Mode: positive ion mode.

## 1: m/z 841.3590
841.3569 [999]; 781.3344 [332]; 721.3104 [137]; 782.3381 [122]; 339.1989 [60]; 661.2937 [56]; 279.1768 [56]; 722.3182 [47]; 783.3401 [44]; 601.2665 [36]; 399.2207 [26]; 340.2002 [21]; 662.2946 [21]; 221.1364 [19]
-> Losses from the precursor: C2H4O2 to 781.3344, C6H12O6 to 661.2937. Eluted at 5.7 min.

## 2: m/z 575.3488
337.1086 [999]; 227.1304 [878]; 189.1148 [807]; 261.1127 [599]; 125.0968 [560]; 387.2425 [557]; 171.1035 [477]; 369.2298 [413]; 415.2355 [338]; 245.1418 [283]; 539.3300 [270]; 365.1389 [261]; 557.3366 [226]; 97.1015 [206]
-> Tentative composition C29H51O11+. This scan alone may not settle the call. (p = 0.68). Eluted at 5.7 min.
Annotated peaks: 97.1015 C7H13+; 125.0968 C8H13O+; 171.1035 C9H15O3+; 227.1304 C12H19O4+; 245.1418 C12H21O5+; 261.1127 C15H17O4+; 369.2298 C20H33O6+; 387.2425 C20H35O7+ (loss of C9H16O4); 415.2355 C21H35O8+ (loss of C8H16O3); 557.3366 C29H49O10+ (loss of H2O)

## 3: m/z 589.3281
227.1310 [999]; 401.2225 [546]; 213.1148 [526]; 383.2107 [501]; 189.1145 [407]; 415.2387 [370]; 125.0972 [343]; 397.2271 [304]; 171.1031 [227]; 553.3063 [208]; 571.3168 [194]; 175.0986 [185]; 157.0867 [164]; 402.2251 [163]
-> Losses from the precursor: H2O to 571.3168, 2 H2O to 553.3063. Tentative formulas, best first: C35H45N2O6+ (score 0.20, explains 100%). Eluted at 5.6 min.

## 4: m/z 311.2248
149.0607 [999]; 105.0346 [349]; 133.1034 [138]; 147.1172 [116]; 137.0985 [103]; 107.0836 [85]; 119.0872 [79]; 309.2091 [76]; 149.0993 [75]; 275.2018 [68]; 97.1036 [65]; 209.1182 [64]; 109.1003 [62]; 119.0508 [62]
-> Ion formula C18H31O4+; adduct and structure open. This scan alone may not settle the call. (p = 0.95). Eluted at 5.5 min.
Annotated peaks: 105.0346 C7H5O+; 109.1003 C8H13+; 119.0508 C8H7O+ (loss of C10H24O3); 119.0872 C9H11+ (loss of C9H20O4); 133.1034 C10H13+ (loss of C8H18O4); 147.1172 C11H15+ (loss of C7H16O4); 149.0607 C9H9O2+ (loss of C9H22O2); 209.1182 C12H17O3+ (loss of C6H14O); 275.2018 C18H27O2+ (loss of 2 H2O)
Structure candidates for C18H30O4 [M+H]+, most likely first: Sterebin A, CC(=O)C=CC1C(C)(O)C(O)C(O)C2C(C)(C)CCCC21C (0.22); not listed (0.78)

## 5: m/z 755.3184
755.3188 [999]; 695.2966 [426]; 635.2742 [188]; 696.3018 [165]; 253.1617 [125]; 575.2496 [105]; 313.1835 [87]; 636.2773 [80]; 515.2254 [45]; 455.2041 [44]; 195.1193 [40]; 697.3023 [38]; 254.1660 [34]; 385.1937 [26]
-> Tentative composition C34H52NaO17+. (p = 0.67). Eluted at 5.5 min.
Annotated peaks: 195.1193 C15H15+; 253.1617 C18H21O+; 455.2041 C24H32NaO7+; 515.2254 C26H36NaO9+; 575.2496 C28H40NaO11+ (loss of C6H12O6); 755.3188 C34H52NaO17+ precursor

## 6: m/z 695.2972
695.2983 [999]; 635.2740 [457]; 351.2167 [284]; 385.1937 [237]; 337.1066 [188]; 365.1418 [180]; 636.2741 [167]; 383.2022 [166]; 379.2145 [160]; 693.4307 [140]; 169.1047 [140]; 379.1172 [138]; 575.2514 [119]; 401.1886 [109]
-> Tentative composition C32H48NaO15+. This scan alone may not settle the call. (p = 0.73). Eluted at 5.5 min.
Annotated peaks: 379.2145 C21H31O6+; 383.2022 C18H32NaO7+; 695.2983 C32H48NaO15+ precursor

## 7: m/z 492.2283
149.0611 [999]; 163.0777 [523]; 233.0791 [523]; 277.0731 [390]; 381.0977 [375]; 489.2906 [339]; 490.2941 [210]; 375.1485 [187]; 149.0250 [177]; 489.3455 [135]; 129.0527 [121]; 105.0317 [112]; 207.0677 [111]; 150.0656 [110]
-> Likely formula C25H30O9 ([M+NH4]+, ion C25H34NO9+). This ion alone may not settle the call. (p = 0.77). Eluted at 5.7 min.
Annotated peaks: 149.0250 C8H5O3+; 149.0611 C9H9O2+; 233.0791 C13H13O4+; 277.0731 C14H13O6+

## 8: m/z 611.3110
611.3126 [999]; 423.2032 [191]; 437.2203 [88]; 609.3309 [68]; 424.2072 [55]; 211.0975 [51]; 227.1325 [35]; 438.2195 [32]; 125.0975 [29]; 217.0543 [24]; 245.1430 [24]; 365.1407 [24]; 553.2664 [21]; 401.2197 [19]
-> Tentative composition C29H48NaO12+. Eluted at 5.6 min.
Annotated peaks: 125.0975 C8H13O+; 211.0975 C11H15O4+; 217.0543 C5H13O9+

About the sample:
Organism: Homo sapiens
Instrument: maXis
Preparation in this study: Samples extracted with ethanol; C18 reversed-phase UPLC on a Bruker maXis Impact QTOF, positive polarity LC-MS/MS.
Method: C18 RP-UPLC maXis Impact positive mode
Material: skin swab
Clinical group: healthy late preterm infant
